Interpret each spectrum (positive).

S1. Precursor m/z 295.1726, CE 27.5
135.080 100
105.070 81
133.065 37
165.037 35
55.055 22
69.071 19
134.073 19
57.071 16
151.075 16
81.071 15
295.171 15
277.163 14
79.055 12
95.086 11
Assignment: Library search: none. Formula candidates: C17H27O2S+ 0.36. Precursor loses H2O to 277.163. Small ions: 135.080 C9H11O+, 105.070 C8H9+, 95.086 C7H11+, 81.071 C6H9+, 57.071 C4H9+.

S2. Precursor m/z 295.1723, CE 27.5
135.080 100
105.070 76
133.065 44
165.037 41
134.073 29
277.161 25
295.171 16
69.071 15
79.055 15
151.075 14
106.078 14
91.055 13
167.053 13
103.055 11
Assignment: Best ion formula, uncertain: C17H27O2S+.
Peak assignments: 69.071: C5H9+; 79.055: C6H7+; 91.055: C7H7+; 103.055: C8H7+; 105.070: C8H9+; 106.078: C8H10+•; 133.065: C9H9O+; 134.073: C9H10O+•; 135.080: C9H11O+; 151.075: C9H11O2+; 165.037: C9H9OS+; 167.053: C9H11OS+; 295.171: precursor

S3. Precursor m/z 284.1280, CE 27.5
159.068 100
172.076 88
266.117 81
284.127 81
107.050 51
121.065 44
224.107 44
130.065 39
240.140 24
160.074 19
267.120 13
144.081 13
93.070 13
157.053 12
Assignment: C17H18NO3+; most likely C17H17NO3 as [M+H]+. No structure assigned.
Peak assignments: 93.070: C7H9+; 107.050: C7H7O+; 121.065: C8H9O+; 130.065: C9H8N+; 144.081: C10H10N+; 157.053: C10H7NO+•; 159.068: C10H9NO+•; 172.076: C11H10NO+; 224.107: C15H14NO+; 240.140: C16H18NO+; 284.127: precursor

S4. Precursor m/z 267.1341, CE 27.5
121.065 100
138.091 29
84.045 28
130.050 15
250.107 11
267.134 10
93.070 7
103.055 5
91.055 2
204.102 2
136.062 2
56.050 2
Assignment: Likely gamma-glutamyltyramine, NC(CCC(=O)NCCc1ccc(O)cc1)C(=O)O (C13H18N2O4, [M+H]+). Likely class: Carboxylic acids and derivatives.
Peak assignments: 84.045: C4H6NO+; 93.070: C7H9+; 103.055: C8H7+; 121.065: C8H9O+ (piece *CCc1ccc(O)cc1); 130.050: C5H8NO3+ (piece *C(=O)CCC(N)C(=O)O); 138.091: C8H12NO+ (piece *NCCc1ccc(O)cc1); 267.134: precursor
Possible structures for C13H18N2O4 [M+H]+ (probability): gamma-glutamyltyramine, NC(CCC(=O)NCCc1ccc(O)cc1)C(=O)O (71%); NC(=O)CCC(NCCc1ccc(O)cc1)C(=O)O (3%); other (26%)

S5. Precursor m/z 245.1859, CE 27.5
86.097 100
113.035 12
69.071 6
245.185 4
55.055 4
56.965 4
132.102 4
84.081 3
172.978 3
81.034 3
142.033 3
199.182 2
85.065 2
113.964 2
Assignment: [M+H]+ of C12H24N2O3; probably H-Leu-Ile-OH, CCC(C)C(NC(=O)C(N)CC(C)C)C(=O)O or a near isomer.
Peak assignments: 69.071: C5H9+; 86.097: C5H12N+; 113.035: C4H5N2O2+; 245.185: precursor
Possible structures for C12H24N2O3 [M+H]+ (probability): H-Leu-Ile-OH, CCC(C)C(NC(=O)C(N)CC(C)C)C(=O)O (10%); Leucylleucine, CC(C)CC(N)C(=O)NC(CC(C)C)C(=O)O (5%); H-Ile-Leu-OH, CCC(C)C(N)C(=O)NC(CC(C)C)C(=O)O (5%); Isoleucylisoleucine, CCC(C)C(N)C(=O)NC(C(=O)O)C(C)CC (4%); other (76%)

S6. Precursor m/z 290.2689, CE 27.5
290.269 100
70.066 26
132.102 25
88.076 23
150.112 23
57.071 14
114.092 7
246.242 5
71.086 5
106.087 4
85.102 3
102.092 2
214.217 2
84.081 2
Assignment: Tentatively decyl-tris(2-hydroxyethyl)azanium, CCCCCCCCCC[N+](CCO)(CCO)CCO or a related isomer (C16H36NO3, [M]+). Likely class: Organonitrogen compounds.
Peak assignments: 57.071: C4H9+; 70.066: C4H8N+; 71.086: C5H11+; 84.081: C5H10N+; 85.102: C6H13+; 88.076: C4H10NO+; 102.092: C5H12NO+; 106.087: C4H12NO2+; 114.092: C6H12NO+; 132.102: C6H14NO2+; 150.112: C6H16NO3+; 214.217: C13H28NO+; 246.242: C14H32NO2+; 290.269: precursor
Possible structures for C16H36NO3 [M]+ (probability): decyl-tris(2-hydroxyethyl)azanium, CCCCCCCCCC[N+](CCO)(CCO)CCO (52%); other (48%)

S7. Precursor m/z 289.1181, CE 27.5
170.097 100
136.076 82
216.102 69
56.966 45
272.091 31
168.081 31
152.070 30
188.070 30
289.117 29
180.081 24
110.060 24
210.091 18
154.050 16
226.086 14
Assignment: C15H17N2O4+; most likely C15H16N2O4 as [M+H]+. No structure assigned.
Peak assignments: 110.060: C6H8NO+; 136.076: C8H10NO+; 152.070: C8H10NO2+; 154.050: C7H8NO3+; 168.081: C12H10N+; 170.097: C12H12N+; 180.081: C13H10N+; 210.091: C14H12NO+; 216.102: C13H14NO2+; 226.086: C14H12NO2+; 289.117: precursor
Possible structures for C15H16N2O4 [M+H]+ (probability): O=C(O)CCC1NC(C(=O)O)Cc2c1[nH]c1ccccc21 (10%); other (90%)

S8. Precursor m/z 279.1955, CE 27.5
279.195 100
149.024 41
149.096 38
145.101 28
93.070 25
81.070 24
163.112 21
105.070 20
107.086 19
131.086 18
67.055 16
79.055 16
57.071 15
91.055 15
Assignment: The ion is C17H27O3+.
Peak assignments: 57.071: C4H9+; 67.055: C5H7+; 79.055: C6H7+; 81.070: C6H9+; 91.055: C7H7+; 93.070: C7H9+; 105.070: C8H9+; 107.086: C8H11+; 131.086: C10H11+; 145.101: C11H13+; 149.096: C10H13O+; 163.112: C11H15O+; 279.195: precursor

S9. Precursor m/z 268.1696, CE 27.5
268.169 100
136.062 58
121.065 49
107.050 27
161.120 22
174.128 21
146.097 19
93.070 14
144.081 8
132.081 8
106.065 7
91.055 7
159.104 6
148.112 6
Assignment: Best ion formula, uncertain: C18H22NO+.
Peak assignments: 91.055: C7H7+; 93.070: C7H9+; 106.065: C7H8N+; 107.050: C7H7O+; 121.065: C8H9O+; 132.081: C9H10N+; 144.081: C10H10N+; 146.097: C10H12N+; 148.112: C10H14N+; 159.104: C11H13N+•; 161.120: C11H15N+•; 174.128: C12H16N+; 268.169: precursor

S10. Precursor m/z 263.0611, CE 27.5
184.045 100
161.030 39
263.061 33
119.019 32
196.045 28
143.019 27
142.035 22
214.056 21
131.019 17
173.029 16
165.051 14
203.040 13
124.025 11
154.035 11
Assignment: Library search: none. No formula scored well. Precursor loses C2H4O2 to 203.040, C5H8O4 to 131.019.

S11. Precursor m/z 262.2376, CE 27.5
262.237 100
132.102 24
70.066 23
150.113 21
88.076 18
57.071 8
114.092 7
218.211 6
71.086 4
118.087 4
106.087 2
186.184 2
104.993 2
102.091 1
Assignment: [M]+ of C14H32NO3; best candidate, uncertain: tris(2-hydroxyethyl)-octylazanium, CCCCCCCC[N+](CCO)(CCO)CCO. Likely class: Organonitrogen compounds.
Peak assignments: 57.071: C4H9+; 70.066: C4H8N+; 71.086: C5H11+; 88.076: C4H10NO+; 102.091: C5H12NO+; 106.087: C4H12NO2+; 114.092: C6H12NO+; 118.087: C5H12NO2+; 132.102: C6H14NO2+; 150.113: C6H16NO3+; 218.211: C12H28NO2+; 262.237: precursor
Possible structures for C14H32NO3 [M]+ (probability): tris(2-hydroxyethyl)-octylazanium, CCCCCCCC[N+](CCO)(CCO)CCO (68%); other (32%)

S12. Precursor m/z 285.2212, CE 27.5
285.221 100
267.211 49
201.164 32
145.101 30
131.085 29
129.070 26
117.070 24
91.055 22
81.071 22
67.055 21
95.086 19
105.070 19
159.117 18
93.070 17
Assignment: Tentatively the lipid FA 20:5 (C20H30O2, [M+H-H2O]+).
Peak assignments: 67.055: C5H7+; 81.071: C6H9+; 91.055: C7H7+; 93.070: C7H9+; 95.086: C7H11+; 105.070: C8H9+; 117.070: C9H9+; 129.070: C10H9+; 131.085: C10H11+; 145.101: C11H13+; 159.117: C12H15+; 201.164: C15H21+; 267.211: C20H27+; 285.221: precursor

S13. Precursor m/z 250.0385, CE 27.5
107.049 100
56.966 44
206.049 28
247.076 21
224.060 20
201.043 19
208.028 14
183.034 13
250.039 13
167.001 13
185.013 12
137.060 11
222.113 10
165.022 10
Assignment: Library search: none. No formula scored well. Precursor loses C2H2O to 208.028, CO2 to 206.049. Small ions: 107.049 C7H7O+.

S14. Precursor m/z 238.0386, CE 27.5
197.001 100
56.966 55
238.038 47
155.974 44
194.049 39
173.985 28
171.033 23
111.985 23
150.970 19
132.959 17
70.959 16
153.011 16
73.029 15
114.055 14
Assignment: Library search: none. No formula scored well. Precursor loses CO2 to 194.049. Small ions: 114.055 C5H8NO2+, 73.029 C3H5O2+.

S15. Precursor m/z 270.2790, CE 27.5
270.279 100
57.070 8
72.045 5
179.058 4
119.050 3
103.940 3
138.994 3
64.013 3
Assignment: The ion is C17H36NO+.

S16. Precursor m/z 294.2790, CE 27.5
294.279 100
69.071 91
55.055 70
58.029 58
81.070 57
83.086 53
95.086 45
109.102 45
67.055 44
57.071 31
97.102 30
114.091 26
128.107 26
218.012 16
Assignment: Tentatively the lipid FA 18:2 amide of methylamine (C19H35NO, [M+H]+).
Peak assignments: 55.055: C4H7+; 57.071: C4H9+; 58.029: C2H4NO+; 67.055: C5H7+; 69.071: C5H9+; 81.070: C6H9+; 83.086: C6H11+; 95.086: C7H11+; 97.102: C7H13+; 109.102: C8H13+; 114.091: C6H12NO+; 128.107: C7H14NO+; 294.279: precursor

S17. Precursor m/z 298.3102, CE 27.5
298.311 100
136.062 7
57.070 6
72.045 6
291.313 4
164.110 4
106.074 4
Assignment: C19H40NO+; most likely C19H39NO as [M+H]+. No structure assigned.

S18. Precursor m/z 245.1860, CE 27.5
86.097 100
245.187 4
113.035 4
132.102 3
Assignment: Tentatively H-Leu-Ile-OH, CCC(C)C(NC(=O)C(N)CC(C)C)C(=O)O or a related isomer (C12H24N2O3, [M+H]+). Likely class: Carboxylic acids and derivatives.
Peak assignments: 86.097: C5H12N+; 245.187: precursor
Possible structures for C12H24N2O3 [M+H]+ (probability): Isoleucylisoleucine, CCC(C)C(N)C(=O)NC(C(=O)O)C(C)CC (6%); Leucylleucine, CC(C)CC(N)C(=O)NC(CC(C)C)C(=O)O (5%); H-Leu-Ile-OH, CCC(C)C(NC(=O)C(N)CC(C)C)C(=O)O (5%); H-Ile-Leu-OH, CCC(C)C(N)C(=O)NC(CC(C)C)C(=O)O (4%); other (80%)

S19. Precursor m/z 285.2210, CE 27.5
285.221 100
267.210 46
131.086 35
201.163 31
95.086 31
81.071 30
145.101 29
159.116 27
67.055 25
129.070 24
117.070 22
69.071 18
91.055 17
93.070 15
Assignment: Tentatively the lipid FA 20:5 (C20H30O2, [M+H-H2O]+).
Peak assignments: 67.055: C5H7+; 69.071: C5H9+; 81.071: C6H9+; 91.055: C7H7+; 93.070: C7H9+; 95.086: C7H11+; 117.070: C9H9+; 129.070: C10H9+; 131.086: C10H11+; 145.101: C11H13+; 159.116: C12H15+; 267.210: C20H27+; 285.221: precursor

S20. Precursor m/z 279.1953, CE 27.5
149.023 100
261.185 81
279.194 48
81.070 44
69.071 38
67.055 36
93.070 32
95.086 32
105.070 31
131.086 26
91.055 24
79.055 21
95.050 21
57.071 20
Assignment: The ion is C17H27O3+.
Peak assignments: 57.071: C4H9+; 67.055: C5H7+; 69.071: C5H9+; 79.055: C6H7+; 81.070: C6H9+; 91.055: C7H7+; 93.070: C7H9+; 95.050: C6H7O+; 95.086: C7H11+; 105.070: C8H9+; 131.086: C10H11+; 279.194: precursor

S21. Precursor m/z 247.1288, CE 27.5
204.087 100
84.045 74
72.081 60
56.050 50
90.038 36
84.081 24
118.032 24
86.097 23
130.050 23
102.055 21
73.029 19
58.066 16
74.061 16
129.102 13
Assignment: C10H19N2O5+; most likely C10H18N2O5 as [M+H]+. No structure assigned.
Peak assignments: 56.050: C3H6N+; 58.066: C3H8N+; 72.081: C4H10N+; 73.029: C3H5O2+; 74.061: C3H8NO+; 84.045: C4H6NO+; 84.081: C5H10N+; 86.097: C5H12N+; 102.055: C4H8NO2+; 129.102: C6H13N2O+; 130.050: C5H8NO3+; 204.087: C8H14NO5+
Possible structures for C10H18N2O5 [M+H]+ (probability): gamma-glutamylvaline, CC(C)C(NC(=O)CCC(N)C(=O)O)C(=O)O (16%); other (84%)

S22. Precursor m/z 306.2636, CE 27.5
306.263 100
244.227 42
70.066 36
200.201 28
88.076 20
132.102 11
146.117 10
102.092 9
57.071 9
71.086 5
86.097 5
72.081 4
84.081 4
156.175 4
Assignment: [M+H]+ of C16H35NO4; best candidate, uncertain: 2-[2-[2-(2-hydroxyethoxy)ethyl-octylamino]ethoxy]ethanol, CCCCCCCCN(CCOCCO)CCOCCO.
Peak assignments: 57.071: C4H9+; 70.066: C4H8N+; 71.086: C5H11+; 72.081: C4H10N+; 84.081: C5H10N+; 86.097: C5H12N+; 88.076: C4H10NO+; 102.092: C5H12NO+; 132.102: C6H14NO2+; 146.117: C7H16NO2+; 156.175: C10H22N+; 200.201: C12H26NO+; 244.227: C14H30NO2+; 306.263: precursor
Possible structures for C16H35NO4 [M+H]+ (probability): 2-[2-[2-(2-hydroxyethoxy)ethyl-octylamino]ethoxy]ethanol, CCCCCCCCN(CCOCCO)CCOCCO (59%); other (41%)

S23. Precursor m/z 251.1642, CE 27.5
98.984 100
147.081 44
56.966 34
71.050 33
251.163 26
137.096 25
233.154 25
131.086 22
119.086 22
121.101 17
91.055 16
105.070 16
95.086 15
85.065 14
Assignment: C15H23O3+; most likely C15H22O3 as [M+H]+. No structure assigned.
Peak assignments: 71.050: C4H7O+; 85.065: C5H9O+; 91.055: C7H7+; 95.086: C7H11+; 105.070: C8H9+; 119.086: C9H11+; 121.101: C9H13+; 131.086: C10H11+; 137.096: C9H13O+; 147.081: C10H11O+; 233.154: C15H21O2+; 251.163: precursor

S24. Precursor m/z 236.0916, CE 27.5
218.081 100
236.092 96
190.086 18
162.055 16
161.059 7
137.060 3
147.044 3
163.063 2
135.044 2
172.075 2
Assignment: C12H14NO4+; most likely C12H13NO4 as [M+H]+. No structure assigned.
Peak assignments: 161.059: C10H9O2+; 162.055: C9H8NO2+; 190.086: C11H12NO2+; 218.081: C12H12NO3+; 236.092: precursor

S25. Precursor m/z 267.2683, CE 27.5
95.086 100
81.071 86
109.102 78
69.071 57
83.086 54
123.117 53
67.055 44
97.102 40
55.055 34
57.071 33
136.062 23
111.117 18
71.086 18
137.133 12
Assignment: Tentatively the lipid FOH 18:2 (C18H34O, [M+H]+).
Peak assignments: 55.055: C4H7+; 57.071: C4H9+; 67.055: C5H7+; 69.071: C5H9+; 71.086: C5H11+; 81.071: C6H9+; 83.086: C6H11+; 95.086: C7H11+; 97.102: C7H13+; 109.102: C8H13+; 111.117: C8H15+; 123.117: C9H15+; 137.133: C10H17+

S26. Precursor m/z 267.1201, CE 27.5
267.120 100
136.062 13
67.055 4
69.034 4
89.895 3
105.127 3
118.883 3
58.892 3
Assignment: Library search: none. Formula candidates: C10H15N6O3+ 0.20. Small ions: 136.062 C5H6N5+, 69.034 C4H5O+, 67.055 C5H7+.

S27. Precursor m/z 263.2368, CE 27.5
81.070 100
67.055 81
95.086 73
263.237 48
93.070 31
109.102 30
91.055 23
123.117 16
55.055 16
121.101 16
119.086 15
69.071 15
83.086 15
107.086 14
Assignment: The ion is C18H31O+.
Peak assignments: 55.055: C4H7+; 67.055: C5H7+; 69.071: C5H9+; 81.070: C6H9+; 83.086: C6H11+; 91.055: C7H7+; 93.070: C7H9+; 95.086: C7H11+; 107.086: C8H11+; 109.102: C8H13+; 119.086: C9H11+; 121.101: C9H13+; 123.117: C9H15+; 263.237: precursor

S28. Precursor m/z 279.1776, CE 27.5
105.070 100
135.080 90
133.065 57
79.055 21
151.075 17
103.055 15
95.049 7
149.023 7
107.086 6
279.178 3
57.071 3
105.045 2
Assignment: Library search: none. Formula candidates: C17H27OS+ 0.28. Small ions: 135.080 C9H11O+, 107.086 C8H11+, 105.070 C8H9+, 103.055 C8H7+, 95.049 C6H7O+, 79.055 C6H7+.

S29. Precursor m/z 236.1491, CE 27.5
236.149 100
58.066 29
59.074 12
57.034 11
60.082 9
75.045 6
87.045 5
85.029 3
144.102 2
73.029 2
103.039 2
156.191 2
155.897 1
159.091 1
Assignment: Likely C[N+](C)(C)C(CCOCC(O)CO)C(=O)[O-] (C10H21NO5, [M+H]+). Likely class: Carboxylic acids and derivatives.
Peak assignments: 57.034: C3H5O+; 58.066: C3H8N+; 60.082: C3H10N+ protonated trimethylamine; 73.029: C3H5O2+; 75.045: C3H7O2+; 85.029: C4H5O2+; 87.045: C4H7O2+; 103.039: C4H7O3+; 144.102: C7H14NO2+ (piece *CCC(C(=O)[O-])[N+](C)(C)C); 236.149: precursor
Possible structures for C10H21NO5 [M+H]+ (probability): C[N+](C)(C)C(CCOCC(O)CO)C(=O)[O-] (75%); other (25%)

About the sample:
Organism listed for the study: Marchantia polymorpha
Mass spectrometer: Q Exactive
Study: Reference metabolome of Marchantia polymorpha, several tissues, redundant spectra removed
